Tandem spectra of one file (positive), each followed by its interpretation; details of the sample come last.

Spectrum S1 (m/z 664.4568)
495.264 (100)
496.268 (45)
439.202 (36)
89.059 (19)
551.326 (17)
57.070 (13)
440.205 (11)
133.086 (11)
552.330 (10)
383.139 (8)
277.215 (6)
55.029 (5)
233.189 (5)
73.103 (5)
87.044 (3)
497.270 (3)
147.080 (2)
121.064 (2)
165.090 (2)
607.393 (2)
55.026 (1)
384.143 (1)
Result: [M+H]+ of C42H63O4P; best candidate, uncertain: Tris(2,4-di-tert-butylphenyl)phosphate, CC(C)(C)c1ccc(OP(=O)(Oc2ccc(C(C)(C)C)cc2C(C)(C)C)Oc2ccc(C(C)(C)C)cc2C(C)(C)C)c(C(C)(C)C)c1. What was isolated is the M+1 isotope of that ion. Observed at 1827 s.

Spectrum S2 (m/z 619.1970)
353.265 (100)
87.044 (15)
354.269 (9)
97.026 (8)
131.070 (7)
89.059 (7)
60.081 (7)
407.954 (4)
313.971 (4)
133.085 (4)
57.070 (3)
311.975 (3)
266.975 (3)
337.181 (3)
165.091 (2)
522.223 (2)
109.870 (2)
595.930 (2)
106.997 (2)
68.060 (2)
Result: By mass alone: 131.070 C6H11O3+, 89.059 C4H9O2+, 87.044 C4H7O2+, 60.081 C3H10N+. No formula scored well. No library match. Observed at 1842 s.

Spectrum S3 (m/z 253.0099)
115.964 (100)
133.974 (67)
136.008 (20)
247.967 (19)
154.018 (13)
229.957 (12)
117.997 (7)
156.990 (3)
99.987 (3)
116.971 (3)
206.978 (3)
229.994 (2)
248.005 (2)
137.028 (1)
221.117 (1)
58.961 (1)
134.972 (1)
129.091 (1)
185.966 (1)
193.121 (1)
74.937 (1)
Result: Likely inorganic or metal-containing ion. Observed at 1830 s.

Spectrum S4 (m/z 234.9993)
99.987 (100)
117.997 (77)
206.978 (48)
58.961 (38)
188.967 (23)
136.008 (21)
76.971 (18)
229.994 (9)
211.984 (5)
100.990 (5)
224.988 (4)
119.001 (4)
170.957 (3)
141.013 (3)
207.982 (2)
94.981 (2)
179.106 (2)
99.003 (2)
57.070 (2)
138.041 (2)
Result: Likely inorganic or metal-containing ion. Observed at 1846 s.

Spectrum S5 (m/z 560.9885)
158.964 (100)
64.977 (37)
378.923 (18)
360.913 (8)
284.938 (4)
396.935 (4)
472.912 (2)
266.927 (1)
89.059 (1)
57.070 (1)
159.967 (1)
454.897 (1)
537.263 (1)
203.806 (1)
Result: Likely inorganic or metal-containing ion. Observed at 1846 s.

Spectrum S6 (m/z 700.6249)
105.000 (100) C3H5O2S+
71.085 (38) C5H11+
143.016 (33) C6H7O2S+
57.070 (33) C4H9+
85.101 (28) C6H13+
73.028 (19) C3H5O2+
55.018 (14) C3H3O+
89.005 (13) C3H5OS+
115.021 (10) C5H7OS+
97.101 (9) C7H13+
123.011 (7) C3H7O3S+
77.005 (7) C2H5OS+
83.085 (7) C6H11+
69.070 (7) C5H9+
111.116 (5) C8H15+
106.004 (5)
99.116 (4)
72.089 (4)
106.996 (3)
86.104 (2)
61.011 (2)
58.995 (2)
Result: Tentative composition C42H86NO4S+. Observed at 1828 s.
Structure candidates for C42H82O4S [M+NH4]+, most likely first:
  octadecyl 3-(3-octadecoxy-3-oxopropyl)sulfanylpropanoate, CCCCCCCCCCCCCCCCCCOC(=O)CCSCCC(=O)OCCCCCCCCCCCCCCCCCC 0.22
  CC(C)CCCCCCCCCCCCCCCOC(=O)CCSCCC(=O)OCCCCCCCCCCCCCCCC(C)C 0.07
  CCCCCCCCC(CCCCCCCC)COC(=O)CCSCCC(=O)OCC(CCCCCCCC)CCCCCCCC 0.05
  CCCCCCCCCCC(CCCCCCCC)COC(=O)CCSCCC(=O)OCC(CCCCCC)CCCCCCCC 0.03
  not listed 0.63

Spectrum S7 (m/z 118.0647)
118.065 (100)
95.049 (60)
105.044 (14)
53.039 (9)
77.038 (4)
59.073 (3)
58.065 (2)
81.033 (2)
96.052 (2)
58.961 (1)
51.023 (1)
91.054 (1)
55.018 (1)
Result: Tentative composition C8H8N+. Observed at 1827 s.

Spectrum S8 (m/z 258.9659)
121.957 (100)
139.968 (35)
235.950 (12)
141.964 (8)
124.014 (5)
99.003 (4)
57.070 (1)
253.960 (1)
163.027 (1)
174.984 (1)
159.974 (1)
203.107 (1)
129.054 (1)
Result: Likely inorganic or metal-containing ion. Observed at 1838 s.

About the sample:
Source: Staphylococcus aureus
MS platform: Q Exactive Plus
Extract: trypsin digest in MeOH/H2O 1:1
Material: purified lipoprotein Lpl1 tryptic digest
Strain: SA113
Study: Staphylococcus aureus lipopeptides
